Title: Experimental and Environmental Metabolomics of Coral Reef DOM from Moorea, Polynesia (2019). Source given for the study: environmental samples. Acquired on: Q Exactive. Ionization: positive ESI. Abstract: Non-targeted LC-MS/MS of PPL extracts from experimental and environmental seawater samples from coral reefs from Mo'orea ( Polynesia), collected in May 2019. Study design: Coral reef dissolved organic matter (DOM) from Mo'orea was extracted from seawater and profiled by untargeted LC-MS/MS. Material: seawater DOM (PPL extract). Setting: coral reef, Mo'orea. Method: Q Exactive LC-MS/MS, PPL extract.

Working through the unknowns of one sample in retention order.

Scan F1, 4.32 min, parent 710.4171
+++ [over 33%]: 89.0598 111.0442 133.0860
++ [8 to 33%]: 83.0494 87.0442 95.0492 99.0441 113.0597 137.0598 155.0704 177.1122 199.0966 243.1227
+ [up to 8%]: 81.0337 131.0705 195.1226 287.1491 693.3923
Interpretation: Low-mass fragments fit 155.0704 C8H11O3+, 133.0860 C6H13O3+, 131.0705 C6H11O3+, 113.0597 C6H9O2+, 111.0442 C6H7O2+, 99.0441 C5H7O2+, 95.0492 C6H7O+, 89.0598 C4H9O2+, 87.0442 C4H7O2+, 83.0494 C5H7O+, 81.0337 C5H5O+. Candidate ion formulas, none certain: C30H64NO17+ 0.41. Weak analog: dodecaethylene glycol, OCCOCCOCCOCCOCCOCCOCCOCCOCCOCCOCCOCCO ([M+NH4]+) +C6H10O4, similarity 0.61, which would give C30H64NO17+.

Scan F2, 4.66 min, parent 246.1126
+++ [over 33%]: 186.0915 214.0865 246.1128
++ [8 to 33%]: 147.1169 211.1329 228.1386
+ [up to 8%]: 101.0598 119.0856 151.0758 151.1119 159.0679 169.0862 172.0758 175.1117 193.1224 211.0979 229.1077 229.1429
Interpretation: Ion formula probably C14H16NO3+.
Fragment ions: 101.0598 C5H9O2+; 119.0856 C9H11+; 147.1169 C11H15+ (loss of C3HNO3); 151.0758 C9H11O2+ (loss of C5H5NO); 169.0862 C9H13O3+ (loss of C5H3N); 172.0758 C11H10NO+ (loss of C3H6O2); 186.0915 C12H12NO+ (loss of C2H4O2); 214.0865 C13H12NO2+ (loss of CH4O); 246.1128 C14H16NO3+ precursor

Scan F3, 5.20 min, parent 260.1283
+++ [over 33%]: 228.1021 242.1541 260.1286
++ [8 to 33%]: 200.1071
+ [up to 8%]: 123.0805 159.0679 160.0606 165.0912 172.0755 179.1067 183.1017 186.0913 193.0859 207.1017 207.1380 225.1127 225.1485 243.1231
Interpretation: C15H18NO3+; most likely C15H17NO3 as [M+H]+. No structure assigned.
Fragment ions: 165.0912 C10H13O2+ (loss of C5H5NO); 172.0755 C11H10NO+ (loss of C4H8O2); 183.1017 C10H15O3+ (loss of C5H3N); 186.0913 C12H12NO+ (loss of C3H6O2); 193.0859 C11H13O3+ (loss of C4H5N); 200.1071 C13H14NO+ (loss of C2H4O2); 228.1021 C14H14NO2+ (loss of CH4O); 260.1286 C15H18NO3+ precursor

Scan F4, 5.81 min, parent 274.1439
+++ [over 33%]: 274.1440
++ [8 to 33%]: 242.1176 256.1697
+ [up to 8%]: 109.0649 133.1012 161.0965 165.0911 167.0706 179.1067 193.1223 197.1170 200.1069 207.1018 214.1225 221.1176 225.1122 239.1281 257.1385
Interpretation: C16H20NO3+; most likely C16H19NO3 as [M+H]+. No structure assigned.
Fragment ions: 109.0649 C7H9O+; 133.1012 C10H13+; 161.0965 C11H13O+; 165.0911 C10H13O2+; 167.0706 C9H11O3+; 179.1067 C11H15O2+ (loss of C5H5NO); 193.1223 C12H17O2+ (loss of C4H3NO); 197.1170 C11H17O3+ (loss of C5H3N); 200.1069 C13H14NO+ (loss of C3H6O2); 207.1018 C12H15O3+ (loss of C4H5N); 214.1225 C14H16NO+ (loss of C2H4O2); 221.1176 C13H17O3+ (loss of C3H3N); 242.1176 C15H16NO2+ (loss of CH4O); 274.1440 C16H20NO3+ precursor

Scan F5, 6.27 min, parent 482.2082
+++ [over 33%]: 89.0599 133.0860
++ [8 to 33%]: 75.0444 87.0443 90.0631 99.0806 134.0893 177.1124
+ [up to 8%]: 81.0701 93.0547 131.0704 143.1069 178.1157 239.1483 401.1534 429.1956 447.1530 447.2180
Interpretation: Low-mass fragments fit 133.0860 C6H13O3+, 99.0806 C6H11O+, 89.0599 C4H9O2+, 87.0443 C4H7O2+, 81.0701 C6H9+, 75.0444 C3H7O2+. Candidate ion formulas, none certain: C16H36NO15+ 0.35.

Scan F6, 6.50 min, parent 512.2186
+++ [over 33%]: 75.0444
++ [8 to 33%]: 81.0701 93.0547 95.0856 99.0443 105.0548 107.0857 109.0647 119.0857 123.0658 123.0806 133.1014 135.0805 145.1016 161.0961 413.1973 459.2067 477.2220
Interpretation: Low-mass fragments fit 145.1016 C11H13+, 135.0805 C9H11O+, 133.1014 C10H13+, 123.0806 C8H11O+, 119.0857 C9H11+, 109.0647 C7H9O+, 107.0857 C8H11+, 105.0548 C4H9O3+, 99.0443 C5H7O2+, 95.0856 C7H11+, 93.0547 C3H9O3+, 81.0701 C6H9+, 75.0444 C3H7O2+.

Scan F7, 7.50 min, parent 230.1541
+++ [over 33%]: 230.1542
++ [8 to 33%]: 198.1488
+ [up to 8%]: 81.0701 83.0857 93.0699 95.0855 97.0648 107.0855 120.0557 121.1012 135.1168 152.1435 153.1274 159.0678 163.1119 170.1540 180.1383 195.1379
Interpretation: Ion formula probably C15H20NO+.

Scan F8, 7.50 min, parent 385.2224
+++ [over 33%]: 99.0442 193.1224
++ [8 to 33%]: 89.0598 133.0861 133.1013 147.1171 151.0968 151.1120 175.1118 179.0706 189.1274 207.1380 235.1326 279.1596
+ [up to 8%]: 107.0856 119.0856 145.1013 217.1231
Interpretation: Ion formula probably C20H33O7+.
Fragment ions: 89.0598 C4H9O2+; 99.0442 C5H7O2+; 107.0856 C8H11+; 119.0856 C9H11+; 133.0861 C6H13O3+; 133.1013 C10H13+; 145.1013 C11H13+; 147.1171 C11H15+; 151.0968 C6H15O4+; 151.1120 C10H15O+; 175.1118 C12H15O+; 179.0706 C10H11O3+; 189.1274 C13H17O+; 193.1224 C12H17O2+; 207.1380 C13H19O2+; 235.1326 C14H19O3+; 279.1596 C16H23O4+
